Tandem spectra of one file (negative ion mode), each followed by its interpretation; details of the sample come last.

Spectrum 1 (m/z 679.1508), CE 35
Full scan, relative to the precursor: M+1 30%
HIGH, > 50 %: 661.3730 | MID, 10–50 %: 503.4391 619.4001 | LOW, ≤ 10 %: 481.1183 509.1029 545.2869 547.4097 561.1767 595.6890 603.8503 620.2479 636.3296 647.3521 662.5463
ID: Best ion formula, uncertain: C30H31O18-. Some main peaks are unassigned, so the spectrum may be mixed. RT = 50.2 min

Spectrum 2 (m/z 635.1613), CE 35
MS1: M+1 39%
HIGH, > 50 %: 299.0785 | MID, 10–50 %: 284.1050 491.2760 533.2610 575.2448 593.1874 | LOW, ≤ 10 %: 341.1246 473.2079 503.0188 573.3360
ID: Best ion formula, uncertain: C29H31O16-. RT = 50.2 min.
Ranked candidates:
Monoxerutin, CC1OC(OCC2OC(Oc3c(-c4ccc(O)c(O)c4)oc4cc(OCCO)cc(O)c4c3=O)C(O)C(O)C2O)C(O)C(O)C1O as [M-H-H2O]-, p=25%
CC(=O)Oc1cc(OC2OC(CO)C(OC3OC(CO)C(O)C(O)C3O)C(O)C2O)cc2oc(-c3ccc(O)cc3)cc(=O)c12 as [M-H]-, p=3%
not listed, p=72%
Fragment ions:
341.1246 = C16H21O8-
299.0785 = C13H15O8-
284.1050 = C17H16O4-•

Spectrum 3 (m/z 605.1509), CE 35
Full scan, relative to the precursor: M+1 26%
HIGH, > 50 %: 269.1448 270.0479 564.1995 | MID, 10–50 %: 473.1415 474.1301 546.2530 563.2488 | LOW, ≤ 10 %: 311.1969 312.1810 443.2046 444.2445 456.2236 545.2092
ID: Best ion formula, uncertain: C28H29O15-. Some main peaks are unassigned, so the spectrum may be mixed. RT = 50.4 min

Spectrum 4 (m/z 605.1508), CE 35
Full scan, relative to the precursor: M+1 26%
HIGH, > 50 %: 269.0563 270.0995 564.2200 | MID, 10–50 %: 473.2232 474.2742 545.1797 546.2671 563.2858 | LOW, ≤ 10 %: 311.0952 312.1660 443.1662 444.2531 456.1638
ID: Ion formula C28H29O15-; adduct and structure open. This scan alone may not settle the call. Some main peaks are unassigned, so the spectrum may be mixed. RT = 50.4 min

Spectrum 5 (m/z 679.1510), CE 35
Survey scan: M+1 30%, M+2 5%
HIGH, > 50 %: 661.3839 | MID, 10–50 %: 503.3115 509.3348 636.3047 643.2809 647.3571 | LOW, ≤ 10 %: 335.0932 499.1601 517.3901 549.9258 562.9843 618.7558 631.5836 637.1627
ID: Best ion formula, uncertain: C30H31O18-. Some main peaks are unassigned, so the spectrum may be mixed. RT = 50.4 min

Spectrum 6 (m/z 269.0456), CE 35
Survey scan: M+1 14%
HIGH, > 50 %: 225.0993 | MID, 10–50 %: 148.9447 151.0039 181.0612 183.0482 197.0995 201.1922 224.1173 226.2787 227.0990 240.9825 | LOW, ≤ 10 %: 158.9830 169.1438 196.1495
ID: Best ion formula, uncertain: C15H9O5-. Some main peaks are unassigned, so the spectrum may be mixed. RT = 50.4 min

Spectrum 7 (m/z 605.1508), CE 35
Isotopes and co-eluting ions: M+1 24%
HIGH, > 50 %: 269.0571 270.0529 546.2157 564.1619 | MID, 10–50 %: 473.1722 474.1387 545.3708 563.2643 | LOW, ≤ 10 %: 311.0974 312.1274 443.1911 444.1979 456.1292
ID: Best ion formula, uncertain: C28H29O15-. This scan alone may not settle the call. Some main peaks are unassigned, so the spectrum may be mixed. RT = 50.4 min

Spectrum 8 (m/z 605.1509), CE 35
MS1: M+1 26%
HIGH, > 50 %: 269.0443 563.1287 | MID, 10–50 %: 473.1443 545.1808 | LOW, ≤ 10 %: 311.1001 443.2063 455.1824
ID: Ion formula C28H29O15-; adduct and structure open. This scan alone may not settle the call. Some main peaks are unassigned, so the spectrum may be mixed. RT = 50.4 min

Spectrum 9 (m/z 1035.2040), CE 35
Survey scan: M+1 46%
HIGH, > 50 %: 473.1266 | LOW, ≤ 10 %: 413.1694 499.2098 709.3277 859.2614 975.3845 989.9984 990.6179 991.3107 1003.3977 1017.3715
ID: Best ion formula, uncertain: C48H43O26-. This scan alone may not settle the call. RT = 50.4 min

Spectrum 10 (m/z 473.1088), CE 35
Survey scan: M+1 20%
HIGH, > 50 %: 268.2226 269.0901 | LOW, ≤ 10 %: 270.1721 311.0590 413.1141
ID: Best ion formula, uncertain: C23H21O11-. Possibly formed in the source. RT = 50.5 min

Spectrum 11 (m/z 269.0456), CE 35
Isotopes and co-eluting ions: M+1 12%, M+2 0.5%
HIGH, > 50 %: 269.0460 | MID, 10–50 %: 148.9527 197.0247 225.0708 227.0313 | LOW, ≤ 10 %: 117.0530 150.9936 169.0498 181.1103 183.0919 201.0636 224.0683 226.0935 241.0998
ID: Ion formula C15H9O5-; adduct and structure open. This scan alone may not settle the call. RT = 50.5 min

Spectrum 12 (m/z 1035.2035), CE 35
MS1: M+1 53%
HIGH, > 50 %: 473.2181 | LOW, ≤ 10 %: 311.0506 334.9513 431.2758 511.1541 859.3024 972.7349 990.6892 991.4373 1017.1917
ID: Best ion formula, uncertain: C48H43O26-. RT = 50.5 min

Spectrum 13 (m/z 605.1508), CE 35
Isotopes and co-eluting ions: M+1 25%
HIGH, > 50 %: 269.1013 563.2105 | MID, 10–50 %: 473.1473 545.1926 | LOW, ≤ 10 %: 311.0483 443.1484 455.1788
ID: Ion formula C28H29O15-; adduct and structure open. This scan alone may not settle the call. RT = 50.5 min

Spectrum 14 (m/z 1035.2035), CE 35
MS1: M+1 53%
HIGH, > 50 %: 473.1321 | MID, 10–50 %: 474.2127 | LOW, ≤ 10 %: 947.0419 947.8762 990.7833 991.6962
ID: Best ion formula, uncertain: C48H43O26-. RT = 50.5 min

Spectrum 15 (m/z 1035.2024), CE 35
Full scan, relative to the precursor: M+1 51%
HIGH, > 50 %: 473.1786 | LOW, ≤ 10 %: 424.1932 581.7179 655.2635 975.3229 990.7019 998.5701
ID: Best ion formula, uncertain: C48H43O26-. This scan alone may not settle the call. RT = 50.5 min

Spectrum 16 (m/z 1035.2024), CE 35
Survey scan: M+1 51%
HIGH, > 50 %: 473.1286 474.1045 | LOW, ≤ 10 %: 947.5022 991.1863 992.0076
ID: Best ion formula, uncertain: C48H43O26-. This scan alone may not settle the call. RT = 50.5 min.
Fragment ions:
473.1286 = C20H25O13-

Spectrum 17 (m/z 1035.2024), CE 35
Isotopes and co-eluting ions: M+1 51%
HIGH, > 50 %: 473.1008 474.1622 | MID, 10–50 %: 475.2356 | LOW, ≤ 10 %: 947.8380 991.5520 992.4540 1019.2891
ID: Best ion formula, uncertain: C48H43O26-. RT = 50.5 min.
Fragment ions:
474.1622 = C35H22O2-•
473.1008 = C12H25O19-

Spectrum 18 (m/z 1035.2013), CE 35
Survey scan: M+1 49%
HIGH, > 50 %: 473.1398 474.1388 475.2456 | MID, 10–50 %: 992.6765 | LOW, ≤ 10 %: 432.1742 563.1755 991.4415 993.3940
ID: Best ion formula, uncertain: C48H43O26-. This scan alone may not settle the call. RT = 50.6 min.
Fragment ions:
474.1388 = C20H26O13-•
473.1398 = C31H21O5-

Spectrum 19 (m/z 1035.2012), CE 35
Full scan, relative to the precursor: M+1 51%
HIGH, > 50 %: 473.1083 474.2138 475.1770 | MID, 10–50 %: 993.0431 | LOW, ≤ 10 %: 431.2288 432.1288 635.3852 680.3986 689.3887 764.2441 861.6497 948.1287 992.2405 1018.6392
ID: Best ion formula, uncertain: C48H43O26-. This scan alone may not settle the call. RT = 50.6 min.
Fragment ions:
475.1770 = C28H27O7-
473.1083 = C23H21O11-

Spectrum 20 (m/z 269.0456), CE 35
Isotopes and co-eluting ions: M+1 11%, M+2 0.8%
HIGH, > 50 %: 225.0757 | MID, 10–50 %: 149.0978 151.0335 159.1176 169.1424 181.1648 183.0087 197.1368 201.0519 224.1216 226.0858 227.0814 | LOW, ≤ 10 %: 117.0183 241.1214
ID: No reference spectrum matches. Formula: undetermined. RT = 50.6 min

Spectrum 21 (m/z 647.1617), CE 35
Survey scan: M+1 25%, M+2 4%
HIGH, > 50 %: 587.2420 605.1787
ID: Best ion formula, uncertain: C30H31O16-. This scan alone may not settle the call. Some main peaks are unassigned, so the spectrum may be mixed. RT = 50.6 min

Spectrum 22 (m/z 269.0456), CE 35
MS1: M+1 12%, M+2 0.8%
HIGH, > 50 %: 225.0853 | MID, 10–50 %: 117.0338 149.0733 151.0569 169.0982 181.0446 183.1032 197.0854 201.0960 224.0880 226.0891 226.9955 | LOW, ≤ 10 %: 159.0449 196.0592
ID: Best ion formula, uncertain: C15H9O5-. RT = 50.6 min

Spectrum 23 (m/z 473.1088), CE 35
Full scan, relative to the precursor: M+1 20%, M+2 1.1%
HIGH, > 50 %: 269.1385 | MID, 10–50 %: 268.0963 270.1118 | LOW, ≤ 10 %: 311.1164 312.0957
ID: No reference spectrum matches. Ranked ion formulas (unconfirmed): C15H27N2O11P2-, score 0.40. RT = 50.7 min

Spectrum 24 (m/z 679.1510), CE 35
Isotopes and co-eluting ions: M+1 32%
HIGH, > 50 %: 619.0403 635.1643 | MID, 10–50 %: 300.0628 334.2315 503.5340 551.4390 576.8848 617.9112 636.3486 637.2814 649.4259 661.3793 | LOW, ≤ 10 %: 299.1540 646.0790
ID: Best ion formula, uncertain: C30H31O18-. Some main peaks are unassigned, so the spectrum may be mixed. RT = 50.7 min

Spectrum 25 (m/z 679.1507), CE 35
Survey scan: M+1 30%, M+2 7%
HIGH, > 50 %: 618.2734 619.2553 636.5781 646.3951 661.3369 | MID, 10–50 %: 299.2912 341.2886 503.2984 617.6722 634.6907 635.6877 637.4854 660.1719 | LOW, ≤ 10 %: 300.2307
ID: Best ion formula, uncertain: C30H31O18-. This scan alone may not settle the call. Some main peaks are unassigned, so the spectrum may be mixed. RT = 50.8 min

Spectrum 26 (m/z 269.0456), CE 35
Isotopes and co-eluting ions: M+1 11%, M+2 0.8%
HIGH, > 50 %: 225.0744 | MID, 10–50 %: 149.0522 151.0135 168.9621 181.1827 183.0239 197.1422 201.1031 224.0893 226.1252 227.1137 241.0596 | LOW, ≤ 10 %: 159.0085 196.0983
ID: Best ion formula, uncertain: C15H9O5-. This scan alone may not settle the call. RT = 50.8 min

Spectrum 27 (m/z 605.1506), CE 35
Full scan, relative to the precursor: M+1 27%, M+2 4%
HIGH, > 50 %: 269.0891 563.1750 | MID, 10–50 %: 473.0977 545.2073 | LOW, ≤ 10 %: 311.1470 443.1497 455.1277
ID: Best ion formula, uncertain: C28H29O15-. This scan alone may not settle the call. RT = 50.8 min

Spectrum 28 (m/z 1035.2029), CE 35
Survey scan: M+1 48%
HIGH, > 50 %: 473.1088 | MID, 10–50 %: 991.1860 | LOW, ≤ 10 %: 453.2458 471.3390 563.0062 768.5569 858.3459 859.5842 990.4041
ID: Best ion formula, uncertain: C48H43O26-. This scan alone may not settle the call. RT = 50.9 min.
Fragment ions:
473.1088 = C23H21O11-

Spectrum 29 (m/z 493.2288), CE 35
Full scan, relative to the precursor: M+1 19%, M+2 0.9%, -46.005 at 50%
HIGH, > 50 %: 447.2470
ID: Best ion formula, uncertain: C22H37O12-. Another ion of the same compound would help confirm this. Some main peaks are unassigned, so the spectrum may be mixed. RT = 50.9 min

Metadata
Listed for the study as a whole: Petroselinum crispum, blank sample
Acquired on: LTQ-FT (Thermo Fisher Scientific)
Run details: cultivar: Paramount; organism: Petroselinum crispum; tissue: shoot
Study: LC-MS analysis of parsley
